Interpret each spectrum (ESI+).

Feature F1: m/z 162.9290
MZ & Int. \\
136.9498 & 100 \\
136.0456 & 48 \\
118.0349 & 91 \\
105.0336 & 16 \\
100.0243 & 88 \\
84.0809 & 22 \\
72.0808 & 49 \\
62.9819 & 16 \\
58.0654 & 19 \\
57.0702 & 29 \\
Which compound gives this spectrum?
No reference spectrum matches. Formula: undetermined. RT 12.0 min.

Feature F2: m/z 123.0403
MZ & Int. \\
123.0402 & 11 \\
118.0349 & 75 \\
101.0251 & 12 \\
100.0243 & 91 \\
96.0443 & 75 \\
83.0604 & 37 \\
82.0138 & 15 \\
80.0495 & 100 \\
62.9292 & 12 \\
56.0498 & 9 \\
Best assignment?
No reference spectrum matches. Formula: undetermined. Fragments with one fitting formula: 56.0498 C3H6N+. RT 12.1 min.

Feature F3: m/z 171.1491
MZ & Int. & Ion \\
148.9435 & 10 &  \\
134.0600 & 19 &  \\
130.9328 & 11 &  \\
125.1073 & 100 & C7H13N2+ \\
108.0807 & 15 & C7H10N+ \\
89.0709 & 11 & C3H9N2O+ \\
84.0808 & 10 & C5H10N+ \\
83.0855 & 12 & C6H11+ \\
72.0444 & 48 & C3H6NO+ \\
55.0546 & 16 & C4H7+ \\
What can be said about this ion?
Likely formula C9H18N2O ([M+H]+, ion C9H19N2O+). RT 12.1 min.

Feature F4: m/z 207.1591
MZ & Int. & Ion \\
128.9533 & 1 &  \\
98.0601 & 1 &  \\
89.0597 & 37 & C4H9O2+ \\
73.0648 & 1 &  \\
59.0494 & 2 &  \\
58.0735 & 4 &  \\
57.0701 & 100 & C4H9+ \\
55.0545 & 33 & C4H7+ \\
53.0025 & 3 &  \\
What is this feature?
Tentatively Triethylene glycol monobutyl ether, CCCCOCCOCCOCCO (C10H22O4, [M+H]+). RT 12.1 min.
Candidates for C10H22O4 [M+H]+, with the chance of each: Triethylene glycol monobutyl ether, CCCCOCCOCCOCCO 0.58; not listed 0.42

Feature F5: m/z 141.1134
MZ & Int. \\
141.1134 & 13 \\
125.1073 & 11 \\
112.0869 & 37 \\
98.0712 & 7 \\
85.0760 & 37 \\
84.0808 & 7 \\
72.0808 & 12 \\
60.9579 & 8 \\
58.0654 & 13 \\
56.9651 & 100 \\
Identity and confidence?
Ion formula C6H13N4+; adduct and structure open. A better scan would help confirm this. RT 12.1 min.

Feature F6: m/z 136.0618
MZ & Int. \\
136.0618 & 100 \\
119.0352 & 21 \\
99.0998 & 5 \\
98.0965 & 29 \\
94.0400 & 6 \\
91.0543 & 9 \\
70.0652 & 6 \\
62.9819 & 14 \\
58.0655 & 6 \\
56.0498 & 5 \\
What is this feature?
Ion formula probably C5H6N5+. RT 12.1 min.

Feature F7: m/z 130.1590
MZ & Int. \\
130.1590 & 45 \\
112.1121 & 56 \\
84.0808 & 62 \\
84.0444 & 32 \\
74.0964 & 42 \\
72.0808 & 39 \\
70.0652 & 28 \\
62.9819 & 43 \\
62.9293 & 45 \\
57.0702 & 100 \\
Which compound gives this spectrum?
Ion formula C8H20N+; adduct and structure open. RT 12.1 min.

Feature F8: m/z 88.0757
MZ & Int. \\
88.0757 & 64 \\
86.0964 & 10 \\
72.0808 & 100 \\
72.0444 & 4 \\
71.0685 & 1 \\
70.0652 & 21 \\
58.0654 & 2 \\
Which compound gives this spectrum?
Ion formula C4H10NO+; adduct and structure open. May be an in-source fragment. RT 12.0 min.

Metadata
Organism or sample type: Escherichia coli
Acquired on: Exactive (Thermo Scientific)
Preparation in this study: Extraction with chloroform:methanol:water (1:3:1) for HILIC (ZIC-pHILIC) or 2:1 chloroform:methanol for lipids (C30 reverse phase); UltiMate 3000 RSLC coupled to Exactive Orbitrap.
Project: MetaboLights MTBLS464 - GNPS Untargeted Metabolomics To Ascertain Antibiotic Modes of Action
